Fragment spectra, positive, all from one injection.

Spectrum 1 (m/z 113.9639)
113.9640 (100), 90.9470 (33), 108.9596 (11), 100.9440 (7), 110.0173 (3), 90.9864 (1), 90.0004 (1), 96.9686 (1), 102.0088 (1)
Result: Likely inorganic or metal-containing ion. (p = 0.80). Retention 890 s.

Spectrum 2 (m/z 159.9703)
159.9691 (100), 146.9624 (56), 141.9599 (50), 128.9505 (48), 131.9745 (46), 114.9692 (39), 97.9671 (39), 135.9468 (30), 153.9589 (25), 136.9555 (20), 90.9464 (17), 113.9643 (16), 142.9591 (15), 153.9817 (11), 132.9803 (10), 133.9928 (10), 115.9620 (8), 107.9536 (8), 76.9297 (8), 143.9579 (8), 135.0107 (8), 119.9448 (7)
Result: Tentative composition C4H2NO4S+. Retention 890 s.

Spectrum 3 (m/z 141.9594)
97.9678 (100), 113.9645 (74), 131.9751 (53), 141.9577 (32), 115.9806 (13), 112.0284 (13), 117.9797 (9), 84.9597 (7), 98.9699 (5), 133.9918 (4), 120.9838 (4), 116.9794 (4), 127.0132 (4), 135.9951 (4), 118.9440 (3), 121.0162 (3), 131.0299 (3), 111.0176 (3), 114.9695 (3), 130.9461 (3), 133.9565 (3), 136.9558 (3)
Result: Likely inorganic or metal-containing ion. (p = 0.80). Retention 890 s.

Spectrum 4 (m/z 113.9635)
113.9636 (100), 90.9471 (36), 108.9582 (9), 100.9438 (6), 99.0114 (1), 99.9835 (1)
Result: Reads as iron adduct ion (FeC2H4NO+). This scan alone may not settle the call. (p = 0.94). Retention 891 s.

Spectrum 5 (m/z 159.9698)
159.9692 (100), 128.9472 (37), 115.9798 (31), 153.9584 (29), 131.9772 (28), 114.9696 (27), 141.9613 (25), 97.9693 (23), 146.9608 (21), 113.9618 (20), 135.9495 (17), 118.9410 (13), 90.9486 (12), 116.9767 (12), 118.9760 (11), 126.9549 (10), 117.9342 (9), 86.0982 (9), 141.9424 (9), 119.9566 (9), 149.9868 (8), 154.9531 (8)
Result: Likely inorganic or metal-containing ion. (p = 0.80). Retention 891 s.

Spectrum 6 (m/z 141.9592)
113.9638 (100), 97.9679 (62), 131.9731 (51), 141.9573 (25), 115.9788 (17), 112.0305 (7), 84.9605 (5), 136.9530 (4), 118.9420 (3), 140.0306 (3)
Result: Likely inorganic or metal-containing ion. (p = 0.80). Retention 891 s.

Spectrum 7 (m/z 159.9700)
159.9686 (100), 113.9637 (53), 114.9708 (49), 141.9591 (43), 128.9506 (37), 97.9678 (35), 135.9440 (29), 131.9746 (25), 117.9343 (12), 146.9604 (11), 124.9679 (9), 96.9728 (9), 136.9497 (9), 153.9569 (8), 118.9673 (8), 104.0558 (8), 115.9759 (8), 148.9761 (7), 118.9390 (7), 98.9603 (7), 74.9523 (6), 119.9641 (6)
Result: Likely inorganic or metal-containing ion. (p = 0.80). Retention 892 s.

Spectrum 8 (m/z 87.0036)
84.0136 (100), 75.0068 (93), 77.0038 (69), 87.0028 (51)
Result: Likely inorganic or metal-containing ion. This scan alone may not settle the call. (p = 0.64). Retention 893 s.

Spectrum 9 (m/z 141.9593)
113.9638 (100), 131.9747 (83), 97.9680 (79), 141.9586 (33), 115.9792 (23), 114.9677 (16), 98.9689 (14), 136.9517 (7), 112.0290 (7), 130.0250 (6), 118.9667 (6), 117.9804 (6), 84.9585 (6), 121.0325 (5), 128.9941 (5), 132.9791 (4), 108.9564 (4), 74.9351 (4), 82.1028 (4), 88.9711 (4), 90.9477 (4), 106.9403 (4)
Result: Likely inorganic or metal-containing ion. (p = 0.80). Retention 893 s.

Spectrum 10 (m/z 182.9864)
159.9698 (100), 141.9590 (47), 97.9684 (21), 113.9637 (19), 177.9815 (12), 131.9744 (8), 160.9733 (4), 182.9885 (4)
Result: Likely inorganic or metal-containing ion. (p = 0.80). Retention 894 s.

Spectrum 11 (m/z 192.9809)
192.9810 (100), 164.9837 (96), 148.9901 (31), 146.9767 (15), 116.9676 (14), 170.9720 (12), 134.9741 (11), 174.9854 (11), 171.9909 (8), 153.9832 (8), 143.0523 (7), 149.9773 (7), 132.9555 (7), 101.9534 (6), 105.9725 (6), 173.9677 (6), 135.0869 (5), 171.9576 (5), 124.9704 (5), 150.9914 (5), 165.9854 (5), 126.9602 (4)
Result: Likely inorganic or metal-containing ion. This scan alone may not settle the call. (p = 0.78). Retention 895 s.

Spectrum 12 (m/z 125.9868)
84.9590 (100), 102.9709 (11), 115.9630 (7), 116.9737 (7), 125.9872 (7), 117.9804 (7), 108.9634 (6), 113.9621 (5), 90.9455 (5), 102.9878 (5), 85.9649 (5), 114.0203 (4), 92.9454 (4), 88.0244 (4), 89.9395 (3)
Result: Likely inorganic or metal-containing ion. This scan alone may not settle the call. (p = 0.78). Retention 895 s.

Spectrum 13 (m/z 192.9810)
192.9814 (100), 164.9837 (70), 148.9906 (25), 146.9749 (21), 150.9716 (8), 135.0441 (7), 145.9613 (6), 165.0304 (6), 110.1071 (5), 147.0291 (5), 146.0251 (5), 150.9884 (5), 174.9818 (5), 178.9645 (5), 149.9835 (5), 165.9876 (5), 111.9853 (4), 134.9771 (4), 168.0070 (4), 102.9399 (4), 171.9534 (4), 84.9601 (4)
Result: Likely inorganic or metal-containing ion. This scan alone may not settle the call. (p = 0.78). Retention 895 s.

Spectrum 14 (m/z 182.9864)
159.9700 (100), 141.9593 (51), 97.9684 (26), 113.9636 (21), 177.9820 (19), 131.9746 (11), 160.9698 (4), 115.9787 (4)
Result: Likely inorganic or metal-containing ion. (p = 0.80). Retention 896 s.

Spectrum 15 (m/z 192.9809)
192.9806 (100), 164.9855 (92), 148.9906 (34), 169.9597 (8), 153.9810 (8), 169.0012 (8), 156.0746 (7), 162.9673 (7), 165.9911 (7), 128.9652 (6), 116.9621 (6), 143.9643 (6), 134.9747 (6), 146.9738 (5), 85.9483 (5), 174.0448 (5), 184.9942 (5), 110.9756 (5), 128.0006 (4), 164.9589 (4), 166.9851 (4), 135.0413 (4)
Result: Tentative composition C5H5O6S+. (p = 0.53). Retention 897 s.
Fragment ions: 110.9756: CH3O4S+ loss of C4H2O2; 128.9652: C4HO3S+ loss of CH2O2 + H2O; 134.9747: C3H3O4S+ loss of C2H2O2; 146.9738: C4H3O4S+ loss of CH2O2; 148.9906: C4H5O4S+ loss of CO2; 164.9855: C4H5O5S+ loss of CO; 192.9806: precursor

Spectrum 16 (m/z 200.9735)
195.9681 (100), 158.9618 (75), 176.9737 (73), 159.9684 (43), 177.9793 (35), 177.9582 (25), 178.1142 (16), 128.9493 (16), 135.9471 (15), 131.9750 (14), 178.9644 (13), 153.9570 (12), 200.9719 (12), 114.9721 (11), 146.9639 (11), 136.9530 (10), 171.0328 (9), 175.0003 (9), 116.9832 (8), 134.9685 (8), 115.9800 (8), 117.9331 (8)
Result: Likely inorganic or metal-containing ion. (p = 0.80). Retention 897 s.

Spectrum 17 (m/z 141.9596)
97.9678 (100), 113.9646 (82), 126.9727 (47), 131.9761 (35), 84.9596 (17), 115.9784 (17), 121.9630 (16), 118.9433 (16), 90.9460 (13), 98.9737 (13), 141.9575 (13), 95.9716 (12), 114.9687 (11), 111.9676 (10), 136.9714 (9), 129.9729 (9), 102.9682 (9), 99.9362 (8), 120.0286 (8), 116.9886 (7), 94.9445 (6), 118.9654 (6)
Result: Likely inorganic or metal-containing ion. This scan alone may not settle the call. (p = 0.78). Retention 897 s.

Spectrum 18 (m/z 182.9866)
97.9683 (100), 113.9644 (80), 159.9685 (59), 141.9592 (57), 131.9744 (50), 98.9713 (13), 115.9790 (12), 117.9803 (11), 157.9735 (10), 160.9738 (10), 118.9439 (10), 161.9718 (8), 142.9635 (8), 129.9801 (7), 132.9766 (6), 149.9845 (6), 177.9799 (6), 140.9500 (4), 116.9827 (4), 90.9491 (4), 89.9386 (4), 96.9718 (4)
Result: Likely inorganic or metal-containing ion. (p = 0.80). Retention 898 s.

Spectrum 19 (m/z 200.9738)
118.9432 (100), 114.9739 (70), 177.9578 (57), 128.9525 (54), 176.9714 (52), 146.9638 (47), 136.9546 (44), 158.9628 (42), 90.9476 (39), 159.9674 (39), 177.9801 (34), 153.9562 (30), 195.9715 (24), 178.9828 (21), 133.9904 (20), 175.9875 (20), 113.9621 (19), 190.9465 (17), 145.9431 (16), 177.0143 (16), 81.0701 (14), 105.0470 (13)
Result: Likely inorganic or metal-containing ion. This scan alone may not settle the call. (p = 0.78). Retention 898 s.

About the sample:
Species: Mus musculus
Mass spectrometer: maXis
Preparation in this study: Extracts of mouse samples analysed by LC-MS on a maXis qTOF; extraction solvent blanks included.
Model: MUP-uPA
Title: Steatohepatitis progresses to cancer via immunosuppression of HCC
Keywords: HCC, NAFLD, NASH
